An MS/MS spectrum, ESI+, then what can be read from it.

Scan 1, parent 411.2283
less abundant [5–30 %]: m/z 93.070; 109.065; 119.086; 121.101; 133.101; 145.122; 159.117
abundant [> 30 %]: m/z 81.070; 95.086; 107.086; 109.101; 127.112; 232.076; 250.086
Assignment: Candidate ion formulas, none certain: C24H31N2O4+ (score 0.80, explains 92%). If right, neutral C24H30N2O4, [M+H]+. If C24H31N2O4+: fragment formulas: 250.086 C16H12NO2+, 159.117 C12H15+, 145.122 C8H17O2+, 133.101 C10H13+, 127.112 C8H15O+, 119.086 C9H11+, 109.101 C8H13+, 109.065 C7H9O+, 107.086 C8H11+, 95.086 C7H11+, 93.070 C7H9+, 81.070 C6H9+. RT = 9.0 min

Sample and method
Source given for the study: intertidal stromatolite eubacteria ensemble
MS platform: Q Exactive
Preparation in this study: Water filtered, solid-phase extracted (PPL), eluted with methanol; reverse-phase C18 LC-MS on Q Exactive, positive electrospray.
Setting: stromatolite barrage pool
Site: S10
Method: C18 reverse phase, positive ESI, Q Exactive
Material: pool water (dissolved organic matter)
Title: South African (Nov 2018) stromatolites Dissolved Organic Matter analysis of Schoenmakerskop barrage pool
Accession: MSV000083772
